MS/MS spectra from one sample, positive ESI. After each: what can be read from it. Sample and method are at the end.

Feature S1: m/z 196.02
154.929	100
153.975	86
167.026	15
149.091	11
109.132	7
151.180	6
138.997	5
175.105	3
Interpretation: Reads as inorganic or metal-containing ion. This scan alone may not settle the call. Estimated probability 0.78. Observed at 20.4 min.

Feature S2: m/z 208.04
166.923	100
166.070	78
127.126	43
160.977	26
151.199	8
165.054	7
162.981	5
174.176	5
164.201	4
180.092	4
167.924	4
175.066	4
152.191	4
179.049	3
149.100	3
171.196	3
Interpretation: Reads as inorganic or metal-containing ion. This scan alone may not settle the call. Estimated probability 0.76. Observed at 20.4 min.

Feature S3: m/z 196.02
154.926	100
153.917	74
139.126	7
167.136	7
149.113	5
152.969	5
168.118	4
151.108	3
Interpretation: Reads as inorganic or metal-containing ion. This scan alone may not settle the call. Estimated probability 0.78. Observed at 20.4 min.

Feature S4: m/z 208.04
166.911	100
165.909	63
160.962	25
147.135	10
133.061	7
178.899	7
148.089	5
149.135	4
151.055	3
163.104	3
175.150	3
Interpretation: Reads as inorganic or metal-containing ion. This scan alone may not settle the call. Estimated probability 0.76. Observed at 20.4 min.

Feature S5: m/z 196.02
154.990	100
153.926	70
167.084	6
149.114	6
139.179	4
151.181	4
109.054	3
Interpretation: Reads as inorganic or metal-containing ion. This scan alone may not settle the call. Estimated probability 0.78. Observed at 20.5 min.

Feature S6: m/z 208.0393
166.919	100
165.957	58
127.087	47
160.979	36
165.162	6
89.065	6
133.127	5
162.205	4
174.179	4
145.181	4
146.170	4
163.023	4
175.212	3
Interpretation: Reads as inorganic or metal-containing ion. This scan alone may not settle the call. Estimated probability 0.76. Observed at 20.5 min.

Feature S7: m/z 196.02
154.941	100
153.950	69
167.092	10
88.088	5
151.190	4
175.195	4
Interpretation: Reads as inorganic or metal-containing ion. This scan alone may not settle the call. Estimated probability 0.78. Observed at 20.5 min.

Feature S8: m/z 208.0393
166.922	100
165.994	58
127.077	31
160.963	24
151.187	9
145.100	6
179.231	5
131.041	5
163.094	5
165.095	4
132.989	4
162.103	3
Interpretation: Reads as inorganic or metal-containing ion. This scan alone may not settle the call. Estimated probability 0.78. Observed at 20.5 min.

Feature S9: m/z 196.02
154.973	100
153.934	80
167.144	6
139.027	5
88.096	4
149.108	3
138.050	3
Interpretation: Reads as inorganic or metal-containing ion. This scan alone may not settle the call. Estimated probability 0.78. Observed at 20.5 min.

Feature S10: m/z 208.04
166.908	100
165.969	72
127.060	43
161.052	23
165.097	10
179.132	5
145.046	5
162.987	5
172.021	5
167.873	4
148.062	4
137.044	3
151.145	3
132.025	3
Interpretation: Reads as inorganic or metal-containing ion. This scan alone may not settle the call. Estimated probability 0.75. Observed at 20.5 min.

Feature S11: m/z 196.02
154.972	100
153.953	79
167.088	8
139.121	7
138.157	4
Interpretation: Reads as inorganic or metal-containing ion. Estimated probability 0.80. Observed at 20.5 min.

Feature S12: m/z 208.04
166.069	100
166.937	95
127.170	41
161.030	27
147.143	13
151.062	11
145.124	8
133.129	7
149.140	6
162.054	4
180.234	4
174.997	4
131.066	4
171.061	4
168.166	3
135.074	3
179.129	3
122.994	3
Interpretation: Reads as inorganic or metal-containing ion. This scan alone may not settle the call. Estimated probability 0.78. Observed at 20.5 min.

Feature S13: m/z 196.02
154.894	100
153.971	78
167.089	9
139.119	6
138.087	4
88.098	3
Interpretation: Reads as inorganic or metal-containing ion. This scan alone may not settle the call. Estimated probability 0.78. Observed at 20.5 min.

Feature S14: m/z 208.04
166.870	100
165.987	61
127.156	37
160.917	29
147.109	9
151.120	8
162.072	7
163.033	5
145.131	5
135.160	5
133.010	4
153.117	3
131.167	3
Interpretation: Reads as inorganic or metal-containing ion. This scan alone may not settle the call. Estimated probability 0.78. Observed at 20.5 min.

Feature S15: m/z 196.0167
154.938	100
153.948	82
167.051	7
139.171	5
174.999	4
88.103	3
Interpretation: Reads as inorganic or metal-containing ion. This scan alone may not settle the call. Estimated probability 0.78. Observed at 20.6 min.

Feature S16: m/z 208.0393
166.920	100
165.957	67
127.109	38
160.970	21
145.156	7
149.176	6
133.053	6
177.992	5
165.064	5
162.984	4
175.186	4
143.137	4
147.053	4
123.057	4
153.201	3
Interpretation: Reads as inorganic or metal-containing ion. This scan alone may not settle the call. Estimated probability 0.77. Observed at 20.6 min.

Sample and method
Sample origin: Thalassiosira pseudonana
Acquired on: Thermo Scientific LTQ FT Ultra
Study design: The study characterizes dissolved organic matter produced by the diatom Thalassiosira pseudonana using untargeted metabolomics. It profiles both intracellular (endo) and extracellular (exo) metabolites.
Preparation in this study: Extracts reconstituted in 90:10 water:acetonitrile; reverse-phase Synergi Fusion-RP column; LTQ FT Ultra, ESI positive, m/z 100-1000.
Extract: 90:10 water:acetonitrile
Method: reverse phase LC, LTQ FT Ultra, ESI positive
Title: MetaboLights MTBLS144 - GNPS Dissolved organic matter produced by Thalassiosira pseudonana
